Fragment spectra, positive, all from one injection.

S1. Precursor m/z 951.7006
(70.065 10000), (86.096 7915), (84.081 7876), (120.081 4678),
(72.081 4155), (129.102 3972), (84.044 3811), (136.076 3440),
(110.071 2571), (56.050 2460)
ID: By mass alone: 86.096 C5H12N+, 84.081 C5H10N+, 84.044 C4H6NO+, 72.081 C4H10N+, 70.065 C4H8N+, 56.050 C3H6N+. Possible markers: 86.096 (leucine or isoleucine immonium), 84.081 (lysine or pipecolate immonium), 84.044 (glutamate or glutamine fragment). No formula scored well. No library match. Eluted at 5.4 min.

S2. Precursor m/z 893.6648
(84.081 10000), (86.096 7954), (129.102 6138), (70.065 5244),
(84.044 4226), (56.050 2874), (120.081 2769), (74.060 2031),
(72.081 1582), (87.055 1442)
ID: By mass alone: 87.055 C3H7N2O+, 86.096 C5H12N+, 84.081 C5H10N+, 84.044 C4H6NO+, 74.060 C3H8NO+, 72.081 C4H10N+, 70.065 C4H8N+, 56.050 C3H6N+. Possible markers: 86.096 (leucine or isoleucine immonium), 84.081 (lysine or pipecolate immonium), 84.044 (glutamate or glutamine fragment). No formula scored well. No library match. Eluted at 5.4 min.

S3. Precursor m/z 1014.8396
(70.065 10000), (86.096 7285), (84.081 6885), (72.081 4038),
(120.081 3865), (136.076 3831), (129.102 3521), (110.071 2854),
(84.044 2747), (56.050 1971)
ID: By mass alone: 110.071 C5H8N3+, 86.096 C5H12N+, 84.081 C5H10N+, 84.044 C4H6NO+, 72.081 C4H10N+, 70.065 C4H8N+, 56.050 C3H6N+. Possible markers: 110.071 (histidine immonium), 86.096 (leucine or isoleucine immonium), 84.081 (lysine or pipecolate immonium). No formula scored well. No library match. Eluted at 5.4 min.

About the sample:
Species: Mus musculus
Instrument: Q Exactive
Method: Q Exactive
Material: feces
Strain: C57BL/6J
Title: Hyperglycemic Gut Antibiotic Resilience
